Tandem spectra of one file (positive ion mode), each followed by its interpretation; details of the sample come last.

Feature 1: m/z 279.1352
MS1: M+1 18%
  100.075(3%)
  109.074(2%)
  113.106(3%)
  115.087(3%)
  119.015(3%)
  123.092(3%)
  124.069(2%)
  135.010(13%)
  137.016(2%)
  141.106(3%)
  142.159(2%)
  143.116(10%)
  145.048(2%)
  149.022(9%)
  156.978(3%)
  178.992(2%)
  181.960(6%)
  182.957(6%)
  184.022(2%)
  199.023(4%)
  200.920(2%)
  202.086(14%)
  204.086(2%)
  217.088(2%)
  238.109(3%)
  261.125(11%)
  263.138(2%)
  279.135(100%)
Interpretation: Neutral losses: H2O to 261.125. Low-mass fragments fit 143.116 C7H15N2O+, 113.106 C6H13N2+, 100.075 C5H10NO+. No formula scored well. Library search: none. RT 549 s. Collision energy 20.

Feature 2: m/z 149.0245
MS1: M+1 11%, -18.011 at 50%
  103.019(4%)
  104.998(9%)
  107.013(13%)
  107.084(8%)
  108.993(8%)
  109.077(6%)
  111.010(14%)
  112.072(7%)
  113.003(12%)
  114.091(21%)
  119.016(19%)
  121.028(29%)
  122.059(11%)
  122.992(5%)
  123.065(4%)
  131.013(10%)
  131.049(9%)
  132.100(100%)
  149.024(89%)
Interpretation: Neutral losses: H2O to 131.013, CO to 121.028, 2 H2O to 113.003, C2H2O to 107.013. No formula scored well. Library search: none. RT 553 s. Collision energy 9.

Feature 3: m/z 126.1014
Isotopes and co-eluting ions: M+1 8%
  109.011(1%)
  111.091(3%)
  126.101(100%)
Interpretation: Ion formula C6H12N3+; adduct and structure open. A better scan would help confirm this. RT 553 s. Collision energy 8.

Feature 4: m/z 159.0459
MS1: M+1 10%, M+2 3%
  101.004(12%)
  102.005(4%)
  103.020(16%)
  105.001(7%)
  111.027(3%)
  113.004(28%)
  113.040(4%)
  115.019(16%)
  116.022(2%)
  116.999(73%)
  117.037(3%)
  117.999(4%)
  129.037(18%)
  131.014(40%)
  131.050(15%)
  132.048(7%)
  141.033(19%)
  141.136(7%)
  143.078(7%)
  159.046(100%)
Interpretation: Neutral losses: CO to 131.050, C2H4 to 131.014, C3H6 to 116.999, C2H6O to 113.004. Ranked ion formulas (unconfirmed): C7H11O2S+ (score 0.66, explains 36%). If C7H11O2S+: peaks explained: 131.050 C6H11OS+, 131.014 C5H7O2S+, 117.037 C5H9OS+, 116.999 C4H5O2S+, 115.019 C5H7OS+, 113.040 C6H9S+, 113.004 C5H5OS+, 103.020 C4H7OS+, 101.004 C4H5OS+. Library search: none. RT 555 s. Collision energy 10.

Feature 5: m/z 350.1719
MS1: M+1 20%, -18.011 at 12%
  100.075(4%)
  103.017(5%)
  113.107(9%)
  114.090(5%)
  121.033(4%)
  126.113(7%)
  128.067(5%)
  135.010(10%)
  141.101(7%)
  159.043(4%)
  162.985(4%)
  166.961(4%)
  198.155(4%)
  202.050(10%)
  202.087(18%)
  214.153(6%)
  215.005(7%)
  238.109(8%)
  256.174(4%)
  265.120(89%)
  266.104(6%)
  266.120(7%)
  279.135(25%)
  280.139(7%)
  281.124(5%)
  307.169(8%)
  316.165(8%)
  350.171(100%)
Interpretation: Probably not a sample metabolite as such: iron adduct ion, FeC15H34O5+. Estimated probability 0.57. RT 557 s. Collision energy 26.

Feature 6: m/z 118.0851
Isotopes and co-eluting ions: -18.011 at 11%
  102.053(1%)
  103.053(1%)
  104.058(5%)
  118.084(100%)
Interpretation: Ion formula C5H12NO2+; adduct and structure open. A better scan would help confirm this. RT 560 s. Collision energy 7.

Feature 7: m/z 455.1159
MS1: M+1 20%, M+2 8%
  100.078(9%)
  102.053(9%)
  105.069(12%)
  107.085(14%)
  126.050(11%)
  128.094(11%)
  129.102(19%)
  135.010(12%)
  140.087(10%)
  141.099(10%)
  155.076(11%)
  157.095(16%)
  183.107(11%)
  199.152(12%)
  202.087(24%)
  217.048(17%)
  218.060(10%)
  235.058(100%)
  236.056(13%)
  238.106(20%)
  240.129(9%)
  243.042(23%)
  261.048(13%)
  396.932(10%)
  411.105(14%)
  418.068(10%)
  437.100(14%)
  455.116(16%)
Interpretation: Low-mass fragments fit 107.085 C8H11+. No formula scored well. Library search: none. RT 563 s. Collision energy 34.

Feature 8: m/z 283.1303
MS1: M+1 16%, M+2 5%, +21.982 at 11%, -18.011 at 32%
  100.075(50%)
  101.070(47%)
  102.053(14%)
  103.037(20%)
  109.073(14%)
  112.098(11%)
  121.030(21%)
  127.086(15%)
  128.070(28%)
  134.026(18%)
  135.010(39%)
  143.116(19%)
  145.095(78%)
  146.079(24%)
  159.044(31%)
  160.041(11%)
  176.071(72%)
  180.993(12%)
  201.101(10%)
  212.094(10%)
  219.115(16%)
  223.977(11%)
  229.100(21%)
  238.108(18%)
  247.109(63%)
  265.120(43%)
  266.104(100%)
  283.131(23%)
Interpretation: Ion C10H23N2O5S+, likely [M+H]+ of C10H22N2O5S; structure open. Estimated probability 0.74. RT 563 s. Collision energy 20.
Fragment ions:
100.075 = C5H10NO+
101.070 = C4H9N2O+
102.053 = C4H8NO2+
103.037 = C4H7O3+
121.030 = C4H9O2S+
128.070 = C6H10NO2+
134.026 = C4H8NO2S+
135.010 = C4H7O3S+
143.116 = C7H15N2O+
145.095 = C6H13N2O2+
212.094 = C7H18NO4S+ (C3H5NO lost)
219.115 = C9H19N2O2S+ (CH2O2 + H2O lost)
238.108 = C9H20NO4S+ (CH3NO lost)
247.109 = C10H19N2O3S+ (2 H2O lost)
266.104 = C10H20NO5S+ (NH3 lost)
283.131 = C10H23N2O5S+ precursor

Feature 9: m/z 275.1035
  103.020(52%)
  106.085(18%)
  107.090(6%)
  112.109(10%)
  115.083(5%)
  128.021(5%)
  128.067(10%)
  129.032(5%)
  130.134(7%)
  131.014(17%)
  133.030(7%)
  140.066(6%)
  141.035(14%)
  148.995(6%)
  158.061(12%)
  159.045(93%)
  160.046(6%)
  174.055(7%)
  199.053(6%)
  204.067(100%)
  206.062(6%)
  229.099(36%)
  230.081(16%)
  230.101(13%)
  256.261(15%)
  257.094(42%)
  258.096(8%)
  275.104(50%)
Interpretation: Neutral losses: CH3NO to 230.081. Low-mass fragments fit 129.032 C9H5O+. No formula scored well. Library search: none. RT 564 s. Collision energy 20.

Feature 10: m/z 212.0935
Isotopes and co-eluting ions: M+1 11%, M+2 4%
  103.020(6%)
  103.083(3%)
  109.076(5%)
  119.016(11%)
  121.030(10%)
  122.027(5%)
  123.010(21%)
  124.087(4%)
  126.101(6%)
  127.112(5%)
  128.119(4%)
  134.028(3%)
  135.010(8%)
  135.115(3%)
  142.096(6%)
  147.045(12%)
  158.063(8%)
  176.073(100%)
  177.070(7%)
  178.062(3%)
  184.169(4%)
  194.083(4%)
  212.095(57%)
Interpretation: Neutral losses: 2 H2O to 176.073, C3H9NO2 to 121.030. Low-mass fragments fit 126.101 C6H12N3+. Ranked ion formulas (unconfirmed): C7H18NO4S+ (score 0.11, explains 22%). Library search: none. RT 571 s. Collision energy 14.5.

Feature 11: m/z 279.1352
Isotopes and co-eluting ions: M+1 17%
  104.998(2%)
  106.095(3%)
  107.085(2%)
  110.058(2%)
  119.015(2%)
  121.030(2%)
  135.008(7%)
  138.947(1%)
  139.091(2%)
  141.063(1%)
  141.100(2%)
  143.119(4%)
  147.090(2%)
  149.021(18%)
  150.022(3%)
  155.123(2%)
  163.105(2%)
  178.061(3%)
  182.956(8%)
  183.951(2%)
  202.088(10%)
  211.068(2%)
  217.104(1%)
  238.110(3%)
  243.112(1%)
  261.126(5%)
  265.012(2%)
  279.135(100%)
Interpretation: Low-mass fragments fit 147.090 C9H11N2+, 141.100 C7H13N2O+. No formula scored well. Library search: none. RT 574 s. Collision energy 20.

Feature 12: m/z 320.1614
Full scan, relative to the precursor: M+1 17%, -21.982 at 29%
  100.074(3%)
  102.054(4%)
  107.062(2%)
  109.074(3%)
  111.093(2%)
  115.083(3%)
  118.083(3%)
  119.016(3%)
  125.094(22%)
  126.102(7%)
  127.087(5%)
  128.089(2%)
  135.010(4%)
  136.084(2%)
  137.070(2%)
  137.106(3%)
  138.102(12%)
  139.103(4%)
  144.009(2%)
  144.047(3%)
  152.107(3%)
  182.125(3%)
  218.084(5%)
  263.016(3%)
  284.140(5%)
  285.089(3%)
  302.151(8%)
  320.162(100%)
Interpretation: Neutral losses: H2O to 302.151, 2 H2O to 284.140. Ranked ion formulas (unconfirmed): C13H26N3O4S+ (score 0.79, explains 57%). Top candidate: [M+H]+ of C13H25N3O4S. If C13H26N3O4S+: fragment formulas: 302.151 C13H24N3O3S+, 284.140 C13H22N3O2S+, 144.047 C6H10NOS+, 138.102 C7H12N3+, 137.106 C8H13N2+, 137.070 C7H9N2O+, 135.010 C4H7O3S+, 126.102 C6H12N3+, 119.016 C4H7O2S+, 109.074 C6H9N2+, 107.062 C3H11N2S+, 102.054 C4H8NO2+, 100.074 C5H10NO+. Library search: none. RT 574 s. Collision energy 23.

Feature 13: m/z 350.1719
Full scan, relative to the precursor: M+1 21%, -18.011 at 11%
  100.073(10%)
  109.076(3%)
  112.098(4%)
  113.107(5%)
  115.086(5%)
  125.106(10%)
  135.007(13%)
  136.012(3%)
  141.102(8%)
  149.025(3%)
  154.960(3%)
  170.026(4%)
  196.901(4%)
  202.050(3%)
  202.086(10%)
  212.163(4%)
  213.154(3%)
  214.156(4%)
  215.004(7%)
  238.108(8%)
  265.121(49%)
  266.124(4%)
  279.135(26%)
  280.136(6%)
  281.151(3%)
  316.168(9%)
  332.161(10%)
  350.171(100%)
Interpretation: Neutral losses: H2O to 332.161. Low-mass fragments fit 125.106 C7H13N2+, 115.086 C5H11N2O+, 113.107 C6H13N2+. No formula scored well. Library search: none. RT 578 s. Collision energy 26.

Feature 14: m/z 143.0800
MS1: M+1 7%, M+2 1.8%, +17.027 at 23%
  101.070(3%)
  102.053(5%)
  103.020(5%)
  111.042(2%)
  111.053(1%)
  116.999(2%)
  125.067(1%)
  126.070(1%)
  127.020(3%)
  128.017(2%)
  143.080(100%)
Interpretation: Ion formula probably C6H11N2O2+. Possibly formed in the source. RT 579 s. Collision energy 9.

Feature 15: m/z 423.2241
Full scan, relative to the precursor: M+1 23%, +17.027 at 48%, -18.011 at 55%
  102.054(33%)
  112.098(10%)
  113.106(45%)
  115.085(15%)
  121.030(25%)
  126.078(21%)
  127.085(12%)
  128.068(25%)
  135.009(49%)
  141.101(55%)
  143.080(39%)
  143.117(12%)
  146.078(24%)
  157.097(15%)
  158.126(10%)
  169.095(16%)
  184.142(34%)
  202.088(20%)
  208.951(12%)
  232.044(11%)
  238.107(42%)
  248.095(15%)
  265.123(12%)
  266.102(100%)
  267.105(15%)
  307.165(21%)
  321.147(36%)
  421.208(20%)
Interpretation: Low-mass fragments fit 169.095 C8H13N2O2+, 143.080 C6H11N2O2+, 113.106 C6H13N2+, 102.054 C4H8NO2+. No formula scored well. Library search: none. RT 580 s. Collision energy 31.

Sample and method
Species: Homo sapiens
Instrument: Agilent 6550 QTOF
Method: HILIC positive mode
Clinical group: unexplained infertility
Material: follicular fluid
Run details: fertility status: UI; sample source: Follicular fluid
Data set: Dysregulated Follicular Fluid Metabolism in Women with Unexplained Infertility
